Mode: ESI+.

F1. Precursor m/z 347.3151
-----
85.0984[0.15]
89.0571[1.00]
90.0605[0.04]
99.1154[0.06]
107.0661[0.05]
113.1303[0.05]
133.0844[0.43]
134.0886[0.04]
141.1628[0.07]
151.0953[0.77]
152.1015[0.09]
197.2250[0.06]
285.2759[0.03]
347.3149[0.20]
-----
Ion C20H43O4+, likely [M+H]+ of C20H42O4; structure open. A better scan would help confirm this. Retention time: 431 s.
Possible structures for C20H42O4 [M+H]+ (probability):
2-[2-(2-tetradecoxyethoxy)ethoxy]ethanol, CCCCCCCCCCCCCCOCCOCCOCCO: 0.35
2-[2-(2-tetradecan-5-yloxyethoxy)ethoxy]ethanol, CCCCCCCCCC(CCCC)OCCOCCOCCO: 0.03
none of these: 0.62
Fragment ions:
99.1154 = C7H15+
141.1628 = C10H21+
151.0953 = C6H15O4+
197.2250 = C14H29+
347.3149 = C20H43O4+ (precursor)

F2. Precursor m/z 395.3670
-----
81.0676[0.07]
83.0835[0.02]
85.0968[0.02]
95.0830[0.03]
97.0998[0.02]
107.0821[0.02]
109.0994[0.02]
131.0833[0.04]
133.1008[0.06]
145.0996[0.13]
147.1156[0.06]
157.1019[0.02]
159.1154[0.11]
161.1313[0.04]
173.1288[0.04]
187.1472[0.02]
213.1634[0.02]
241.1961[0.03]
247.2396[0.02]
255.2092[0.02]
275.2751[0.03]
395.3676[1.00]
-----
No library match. Formula: undetermined. Small ions: 161.1313 C12H17+, 159.1154 C12H15+, 147.1156 C11H15+, 133.1008 C10H13+. Retention time: 412 s.

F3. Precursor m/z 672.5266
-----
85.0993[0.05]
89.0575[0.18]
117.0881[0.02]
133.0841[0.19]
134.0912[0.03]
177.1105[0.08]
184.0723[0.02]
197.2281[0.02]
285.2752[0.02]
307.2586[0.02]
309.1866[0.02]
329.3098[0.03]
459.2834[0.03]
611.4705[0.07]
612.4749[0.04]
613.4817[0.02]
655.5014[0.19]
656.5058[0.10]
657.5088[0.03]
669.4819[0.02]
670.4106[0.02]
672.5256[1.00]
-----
Ion formula probably C34H74NO11+. A better scan would help confirm this. Retention time: 423 s.

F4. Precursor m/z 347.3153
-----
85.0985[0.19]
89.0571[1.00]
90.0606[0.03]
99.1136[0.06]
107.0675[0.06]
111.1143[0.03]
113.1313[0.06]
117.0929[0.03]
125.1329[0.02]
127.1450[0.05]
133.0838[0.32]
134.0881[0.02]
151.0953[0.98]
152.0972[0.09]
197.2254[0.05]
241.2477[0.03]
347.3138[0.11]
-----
Composition C20H43O4+; not identified further. A better scan would help confirm this. Some main peaks are unassigned, so the spectrum may be mixed. Retention time: 430 s.

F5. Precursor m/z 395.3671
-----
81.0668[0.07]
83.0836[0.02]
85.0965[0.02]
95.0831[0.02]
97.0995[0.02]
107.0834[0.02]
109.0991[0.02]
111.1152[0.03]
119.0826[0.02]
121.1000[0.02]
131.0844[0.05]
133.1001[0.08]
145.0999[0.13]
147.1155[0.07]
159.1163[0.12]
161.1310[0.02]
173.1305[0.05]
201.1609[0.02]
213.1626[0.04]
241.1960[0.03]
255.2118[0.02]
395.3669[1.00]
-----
Composition C29H47+; not identified further. A better scan would help confirm this. Retention time: 413 s.
Fragment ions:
121.1000 = C9H13+
131.0844 = C10H11+
133.1001 = C10H13+
145.0999 = C11H13+
147.1155 = C11H15+
159.1163 = C12H15+
161.1310 = C12H17+
213.1626 = C16H21+
395.3669 = C29H47+ (precursor)

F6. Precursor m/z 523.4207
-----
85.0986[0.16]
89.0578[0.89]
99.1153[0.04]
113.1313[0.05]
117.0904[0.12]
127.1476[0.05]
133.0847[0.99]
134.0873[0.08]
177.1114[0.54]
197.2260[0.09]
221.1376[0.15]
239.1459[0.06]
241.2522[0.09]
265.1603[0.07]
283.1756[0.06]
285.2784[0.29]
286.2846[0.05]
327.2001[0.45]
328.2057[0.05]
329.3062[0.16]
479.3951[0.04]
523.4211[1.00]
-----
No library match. Formula: undetermined. Small ions: 127.1476 C9H19+, 117.0904 C6H13O2+, 113.1313 C8H17+. Retention time: 426 s.

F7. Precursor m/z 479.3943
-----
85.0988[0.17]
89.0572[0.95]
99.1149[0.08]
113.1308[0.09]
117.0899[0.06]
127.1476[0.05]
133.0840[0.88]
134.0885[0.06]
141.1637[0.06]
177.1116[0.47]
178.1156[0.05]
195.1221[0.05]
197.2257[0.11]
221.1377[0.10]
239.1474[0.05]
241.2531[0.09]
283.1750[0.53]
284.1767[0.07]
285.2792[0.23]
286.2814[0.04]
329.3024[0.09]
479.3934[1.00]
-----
Ion formula probably C26H55O7+. A better scan would help confirm this. Retention time: 427 s.

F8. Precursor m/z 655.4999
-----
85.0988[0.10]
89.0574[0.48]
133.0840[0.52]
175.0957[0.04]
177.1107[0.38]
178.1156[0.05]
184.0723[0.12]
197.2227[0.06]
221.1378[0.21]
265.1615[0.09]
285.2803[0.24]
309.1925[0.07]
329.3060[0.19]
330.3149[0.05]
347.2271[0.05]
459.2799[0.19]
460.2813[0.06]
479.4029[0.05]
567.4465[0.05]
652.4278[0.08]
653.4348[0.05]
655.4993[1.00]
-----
Ion formula probably C34H71O11+. A better scan would help confirm this. Retention time: 423 s.

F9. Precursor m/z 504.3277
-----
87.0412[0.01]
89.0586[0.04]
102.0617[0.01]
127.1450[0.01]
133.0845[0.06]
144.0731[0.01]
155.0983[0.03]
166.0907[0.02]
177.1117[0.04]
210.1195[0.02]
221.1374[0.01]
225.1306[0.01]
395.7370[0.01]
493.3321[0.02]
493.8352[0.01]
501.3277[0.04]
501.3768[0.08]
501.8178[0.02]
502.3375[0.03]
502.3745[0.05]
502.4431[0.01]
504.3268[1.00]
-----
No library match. Formula: undetermined. Small ions: 89.0586 C4H9O2+. Commonly read as 89.0586 (polyethylene glycol unit), though other structures fit. Retention time: 414 s.

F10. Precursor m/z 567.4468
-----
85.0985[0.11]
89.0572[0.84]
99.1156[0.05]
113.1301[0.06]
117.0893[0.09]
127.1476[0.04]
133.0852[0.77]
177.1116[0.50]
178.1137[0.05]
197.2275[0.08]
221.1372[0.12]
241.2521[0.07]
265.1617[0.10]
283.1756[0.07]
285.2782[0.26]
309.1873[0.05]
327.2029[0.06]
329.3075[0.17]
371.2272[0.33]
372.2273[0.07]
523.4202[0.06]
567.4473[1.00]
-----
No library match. Formula: undetermined. Small ions: 127.1476 C9H19+, 99.1156 C7H15+. Retention time: 425 s.

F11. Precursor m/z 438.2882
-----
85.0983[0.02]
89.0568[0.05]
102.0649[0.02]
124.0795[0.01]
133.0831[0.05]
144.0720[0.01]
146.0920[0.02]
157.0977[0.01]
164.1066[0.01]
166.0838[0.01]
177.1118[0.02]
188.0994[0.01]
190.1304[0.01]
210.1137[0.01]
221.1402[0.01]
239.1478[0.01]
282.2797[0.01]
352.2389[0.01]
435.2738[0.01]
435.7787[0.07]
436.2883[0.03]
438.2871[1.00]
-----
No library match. Formula: undetermined. Small ions: 164.1066 C10H14NO+, 102.0649 C3H8N3O+. Retention time: 418 s.

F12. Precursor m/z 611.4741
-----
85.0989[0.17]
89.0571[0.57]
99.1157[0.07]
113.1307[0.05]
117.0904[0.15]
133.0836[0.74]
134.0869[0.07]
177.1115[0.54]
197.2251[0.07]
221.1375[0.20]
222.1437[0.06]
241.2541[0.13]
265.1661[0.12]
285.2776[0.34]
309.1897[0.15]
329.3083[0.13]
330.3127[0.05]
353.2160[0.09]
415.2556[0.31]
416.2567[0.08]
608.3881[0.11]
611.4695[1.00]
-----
Ion formula probably C32H67O10+. A better scan would help confirm this. Retention time: 425 s.

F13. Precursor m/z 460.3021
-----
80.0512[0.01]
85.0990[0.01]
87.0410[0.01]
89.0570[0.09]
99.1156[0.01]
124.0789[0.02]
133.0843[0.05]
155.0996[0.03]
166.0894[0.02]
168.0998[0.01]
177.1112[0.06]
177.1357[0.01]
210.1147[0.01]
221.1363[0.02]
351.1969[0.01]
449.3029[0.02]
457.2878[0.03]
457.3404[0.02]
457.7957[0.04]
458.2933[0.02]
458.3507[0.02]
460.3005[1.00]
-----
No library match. Formula: undetermined. Small ions: 99.1156 C7H15+. Retention time: 416 s.

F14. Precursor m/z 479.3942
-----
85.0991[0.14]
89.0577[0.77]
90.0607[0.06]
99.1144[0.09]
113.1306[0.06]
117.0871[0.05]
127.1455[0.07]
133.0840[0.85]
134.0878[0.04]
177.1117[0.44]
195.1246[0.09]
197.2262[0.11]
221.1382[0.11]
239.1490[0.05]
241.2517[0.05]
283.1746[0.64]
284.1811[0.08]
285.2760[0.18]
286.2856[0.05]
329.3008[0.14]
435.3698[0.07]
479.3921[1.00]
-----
Ion formula probably C26H55O7+. A better scan would help confirm this. Retention time: 427 s.

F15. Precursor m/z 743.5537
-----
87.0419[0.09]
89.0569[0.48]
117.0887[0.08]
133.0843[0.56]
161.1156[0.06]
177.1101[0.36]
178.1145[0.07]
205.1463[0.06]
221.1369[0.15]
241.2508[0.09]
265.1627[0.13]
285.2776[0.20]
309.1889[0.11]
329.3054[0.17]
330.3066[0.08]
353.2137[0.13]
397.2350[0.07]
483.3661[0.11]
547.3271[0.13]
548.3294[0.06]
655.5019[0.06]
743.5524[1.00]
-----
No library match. Formula: undetermined. Retention time: 420 s.

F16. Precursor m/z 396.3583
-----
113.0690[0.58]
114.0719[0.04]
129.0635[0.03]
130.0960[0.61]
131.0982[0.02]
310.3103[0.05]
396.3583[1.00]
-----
Ion formula probably C23H46N3O2+. A better scan would help confirm this. Retention time: 428 s.
Fragment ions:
130.0960 = C5H12N3O+
396.3583 = C23H46N3O2+ (precursor)

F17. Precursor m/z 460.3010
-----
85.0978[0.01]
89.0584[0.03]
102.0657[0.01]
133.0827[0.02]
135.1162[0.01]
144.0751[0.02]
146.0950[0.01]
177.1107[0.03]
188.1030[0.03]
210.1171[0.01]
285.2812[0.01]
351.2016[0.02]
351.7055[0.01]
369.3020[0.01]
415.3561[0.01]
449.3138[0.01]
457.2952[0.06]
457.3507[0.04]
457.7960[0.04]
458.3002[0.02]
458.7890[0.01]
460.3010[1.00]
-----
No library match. Formula: undetermined. Small ions: 146.0950 C10H12N+, 135.1162 C10H15+, 102.0657 C3H8N3O+. Retention time: 417 s.

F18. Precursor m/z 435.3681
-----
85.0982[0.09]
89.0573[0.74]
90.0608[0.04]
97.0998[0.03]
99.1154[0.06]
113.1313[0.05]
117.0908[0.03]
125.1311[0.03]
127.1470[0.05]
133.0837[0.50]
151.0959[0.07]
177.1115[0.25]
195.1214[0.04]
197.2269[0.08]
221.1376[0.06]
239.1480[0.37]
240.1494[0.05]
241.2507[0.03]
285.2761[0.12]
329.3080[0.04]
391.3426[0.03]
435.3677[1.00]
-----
Composition C24H51O6+; not identified further. A better scan would help confirm this. Retention time: 428 s.

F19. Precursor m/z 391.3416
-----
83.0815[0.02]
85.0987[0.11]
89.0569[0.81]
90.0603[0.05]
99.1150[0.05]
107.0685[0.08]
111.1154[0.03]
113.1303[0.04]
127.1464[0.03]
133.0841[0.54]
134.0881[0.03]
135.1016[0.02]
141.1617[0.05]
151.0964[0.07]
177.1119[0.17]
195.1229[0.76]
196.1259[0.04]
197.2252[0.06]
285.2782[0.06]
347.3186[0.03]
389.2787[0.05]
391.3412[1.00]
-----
Ion formula probably C22H47O5+. A better scan would help confirm this. Retention time: 430 s.

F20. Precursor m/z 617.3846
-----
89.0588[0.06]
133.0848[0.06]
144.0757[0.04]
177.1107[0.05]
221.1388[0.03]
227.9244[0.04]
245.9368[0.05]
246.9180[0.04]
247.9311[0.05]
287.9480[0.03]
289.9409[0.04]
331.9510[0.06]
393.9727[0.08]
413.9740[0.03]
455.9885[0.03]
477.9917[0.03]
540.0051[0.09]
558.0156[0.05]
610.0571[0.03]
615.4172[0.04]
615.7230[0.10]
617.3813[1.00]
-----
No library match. Formula: undetermined. Small ions: 144.0757 C5H10N3O2+, 89.0588 C4H9O2+. Commonly read as 89.0588 (polyethylene glycol unit), though other structures fit. Retention time: 432 s.

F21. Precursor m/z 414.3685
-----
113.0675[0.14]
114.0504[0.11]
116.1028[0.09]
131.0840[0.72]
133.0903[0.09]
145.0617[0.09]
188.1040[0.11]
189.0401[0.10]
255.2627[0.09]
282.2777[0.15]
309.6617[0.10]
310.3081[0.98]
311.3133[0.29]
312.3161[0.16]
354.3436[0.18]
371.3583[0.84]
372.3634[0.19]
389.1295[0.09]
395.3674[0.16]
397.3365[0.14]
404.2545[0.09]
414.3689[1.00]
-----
Ion formula probably C23H48N3O3+. Retention time: 411 s.

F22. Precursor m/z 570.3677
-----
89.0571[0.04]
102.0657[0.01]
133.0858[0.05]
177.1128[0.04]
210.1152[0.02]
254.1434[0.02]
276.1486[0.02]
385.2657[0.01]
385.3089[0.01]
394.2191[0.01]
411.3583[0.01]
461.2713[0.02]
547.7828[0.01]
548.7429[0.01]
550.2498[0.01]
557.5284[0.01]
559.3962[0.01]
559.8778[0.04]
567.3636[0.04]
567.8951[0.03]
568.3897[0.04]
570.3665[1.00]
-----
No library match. Formula: undetermined. Small ions: 102.0657 C3H8N3O+. Retention time: 412 s.
